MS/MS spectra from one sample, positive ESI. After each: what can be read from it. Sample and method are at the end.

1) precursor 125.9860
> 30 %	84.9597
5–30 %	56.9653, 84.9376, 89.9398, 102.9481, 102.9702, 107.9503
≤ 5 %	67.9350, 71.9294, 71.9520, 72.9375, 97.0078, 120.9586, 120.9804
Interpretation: Reads as inorganic or metal-containing ion. It comes off at 5 s.

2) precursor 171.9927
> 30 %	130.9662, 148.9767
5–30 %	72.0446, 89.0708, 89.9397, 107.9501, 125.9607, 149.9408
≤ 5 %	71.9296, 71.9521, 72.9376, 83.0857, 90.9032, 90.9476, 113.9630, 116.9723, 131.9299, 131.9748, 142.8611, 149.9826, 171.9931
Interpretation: Reads as inorganic or metal-containing ion. It comes off at 7 s.

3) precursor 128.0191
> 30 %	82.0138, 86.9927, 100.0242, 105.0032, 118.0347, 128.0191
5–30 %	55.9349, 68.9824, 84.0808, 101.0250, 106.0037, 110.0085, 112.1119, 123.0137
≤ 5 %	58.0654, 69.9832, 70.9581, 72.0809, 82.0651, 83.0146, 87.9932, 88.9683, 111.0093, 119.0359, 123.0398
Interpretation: Likely magnesium adduct ion: MgC3H6NO3+. It comes off at 13 s.

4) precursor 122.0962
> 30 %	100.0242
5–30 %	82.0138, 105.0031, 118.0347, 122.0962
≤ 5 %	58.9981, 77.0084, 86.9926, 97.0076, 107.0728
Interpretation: Best ion formula, uncertain: C8H12N+. Much of the strong signal is not assigned to this ion. It comes off at 13 s.

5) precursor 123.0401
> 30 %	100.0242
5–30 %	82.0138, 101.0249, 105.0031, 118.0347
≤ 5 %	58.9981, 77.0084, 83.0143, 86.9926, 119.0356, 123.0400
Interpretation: Likely magnesium adduct ion: MgC4H7N2O+. It comes off at 13 s.

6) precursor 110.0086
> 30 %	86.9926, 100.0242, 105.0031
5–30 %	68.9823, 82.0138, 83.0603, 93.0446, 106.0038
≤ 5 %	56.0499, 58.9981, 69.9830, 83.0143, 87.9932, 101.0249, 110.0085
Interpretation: Likely magnesium adduct ion: MgC3H4NO2+. It comes off at 14 s.

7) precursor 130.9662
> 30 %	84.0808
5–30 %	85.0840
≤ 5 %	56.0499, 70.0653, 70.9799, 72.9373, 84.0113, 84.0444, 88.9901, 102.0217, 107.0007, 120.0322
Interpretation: Likely iron adduct ion: FeC2H5NO2+. This scan alone may not settle the call. It comes off at 14 s.

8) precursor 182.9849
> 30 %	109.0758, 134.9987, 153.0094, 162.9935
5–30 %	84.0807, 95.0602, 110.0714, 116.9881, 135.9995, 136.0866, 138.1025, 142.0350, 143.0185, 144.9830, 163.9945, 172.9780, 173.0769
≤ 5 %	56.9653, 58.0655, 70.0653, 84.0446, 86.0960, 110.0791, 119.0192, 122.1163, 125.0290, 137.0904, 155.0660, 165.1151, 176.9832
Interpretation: Reads as inorganic or metal-containing ion. This scan alone may not settle the call. It comes off at 14 s.

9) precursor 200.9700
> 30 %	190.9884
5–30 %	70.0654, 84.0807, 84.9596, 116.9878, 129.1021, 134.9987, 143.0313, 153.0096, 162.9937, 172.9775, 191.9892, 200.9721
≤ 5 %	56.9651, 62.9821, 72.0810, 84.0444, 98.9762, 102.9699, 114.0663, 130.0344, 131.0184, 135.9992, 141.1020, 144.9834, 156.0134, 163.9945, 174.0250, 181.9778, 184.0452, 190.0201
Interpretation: Formula: undetermined. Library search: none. It comes off at 14 s.

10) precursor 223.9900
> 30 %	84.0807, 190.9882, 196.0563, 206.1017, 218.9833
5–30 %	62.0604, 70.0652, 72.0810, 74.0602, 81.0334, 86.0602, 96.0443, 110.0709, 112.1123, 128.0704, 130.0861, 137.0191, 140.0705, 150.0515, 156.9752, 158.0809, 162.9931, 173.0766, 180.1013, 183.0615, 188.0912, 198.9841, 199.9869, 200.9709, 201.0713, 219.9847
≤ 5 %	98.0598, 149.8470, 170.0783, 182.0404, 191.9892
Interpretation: Formula: undetermined. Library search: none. It comes off at 14 s.

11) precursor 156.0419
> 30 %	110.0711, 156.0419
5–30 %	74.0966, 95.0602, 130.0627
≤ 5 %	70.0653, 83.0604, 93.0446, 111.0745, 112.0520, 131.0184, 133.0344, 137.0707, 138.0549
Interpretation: Reads as inorganic or metal-containing ion. This scan alone may not settle the call. It comes off at 16 s.

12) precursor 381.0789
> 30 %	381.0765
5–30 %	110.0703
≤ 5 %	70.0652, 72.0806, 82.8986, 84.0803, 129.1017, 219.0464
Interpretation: Reads as inorganic or metal-containing ion. This scan alone may not settle the call. It comes off at 17 s.

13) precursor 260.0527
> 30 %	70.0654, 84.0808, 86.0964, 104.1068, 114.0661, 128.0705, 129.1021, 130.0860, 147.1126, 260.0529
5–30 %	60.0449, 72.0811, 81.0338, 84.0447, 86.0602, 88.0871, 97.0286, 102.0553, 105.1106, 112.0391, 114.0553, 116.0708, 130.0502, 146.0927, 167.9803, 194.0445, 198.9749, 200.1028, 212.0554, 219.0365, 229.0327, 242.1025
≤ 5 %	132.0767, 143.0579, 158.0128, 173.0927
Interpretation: Best ion formula, uncertain: C11H11NNaO5+. Another ion of the same compound would help confirm this. It comes off at 18 s.

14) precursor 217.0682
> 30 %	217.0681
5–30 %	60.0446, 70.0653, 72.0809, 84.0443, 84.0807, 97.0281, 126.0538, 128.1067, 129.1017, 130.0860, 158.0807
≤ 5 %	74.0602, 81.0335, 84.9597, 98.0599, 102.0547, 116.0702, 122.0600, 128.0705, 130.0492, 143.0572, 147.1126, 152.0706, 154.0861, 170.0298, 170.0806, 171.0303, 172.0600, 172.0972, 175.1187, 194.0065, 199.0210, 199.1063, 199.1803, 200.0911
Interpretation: By mass alone: 152.0706 C8H10NO2+, 122.0600 C7H8NO+, 98.0599 C5H8NO+, 84.0443 C4H6NO+, 81.0335 C5H5O+, 74.0602 C3H8NO+, 70.0653 C4H8N+, 60.0446 C2H6NO+. Often a marker: 84.0443 (glutamate or glutamine fragment), 70.0653 (proline immonium); isomers are possible. Formula: undetermined. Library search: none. It comes off at 18 s.

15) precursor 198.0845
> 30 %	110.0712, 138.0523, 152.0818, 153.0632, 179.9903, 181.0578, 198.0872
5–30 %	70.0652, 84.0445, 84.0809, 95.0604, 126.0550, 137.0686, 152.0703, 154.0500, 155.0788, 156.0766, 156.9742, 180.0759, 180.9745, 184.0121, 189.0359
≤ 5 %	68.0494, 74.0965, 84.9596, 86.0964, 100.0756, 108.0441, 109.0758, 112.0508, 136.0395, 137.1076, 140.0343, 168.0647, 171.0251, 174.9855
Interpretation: Precursor loses NH3 to 181.0578, HNCO to 155.0788, CH3NO to 153.0632. By mass alone: 156.0766 C6H10N3O2+, 84.0445 C4H6NO+, 70.0652 C4H8N+. Formula: undetermined. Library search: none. It comes off at 18 s.

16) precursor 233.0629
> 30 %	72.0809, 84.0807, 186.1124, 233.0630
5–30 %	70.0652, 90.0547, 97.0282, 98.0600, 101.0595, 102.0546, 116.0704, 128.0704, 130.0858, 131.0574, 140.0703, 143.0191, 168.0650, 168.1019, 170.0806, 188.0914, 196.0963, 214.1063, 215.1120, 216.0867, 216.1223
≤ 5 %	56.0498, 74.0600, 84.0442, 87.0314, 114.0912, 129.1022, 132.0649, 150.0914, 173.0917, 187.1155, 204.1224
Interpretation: By mass alone: 168.0650 C8H10NO3+, 140.0703 C7H10NO2+, 128.0704 C6H10NO2+, 102.0546 C4H8NO2+, 101.0595 C5H9O2+, 98.0600 C5H8NO+, 97.0282 C5H5O2+, 90.0547 C3H8NO2+, 84.0442 C4H6NO+, 74.0600 C3H8NO+, 70.0652 C4H8N+, 56.0498 C3H6N+. Often a marker: 70.0652 (proline immonium); isomers are possible. Formula: undetermined. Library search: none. It comes off at 19 s.

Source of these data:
Species: Rattus
MS platform: Q Exactive
Preparation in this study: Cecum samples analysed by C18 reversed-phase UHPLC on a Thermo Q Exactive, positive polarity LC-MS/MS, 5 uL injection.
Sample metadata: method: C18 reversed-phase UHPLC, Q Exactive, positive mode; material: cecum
Title: SEED - Rat Cecum
Keywords: SEED, CMI, rat, cecum
MassIVE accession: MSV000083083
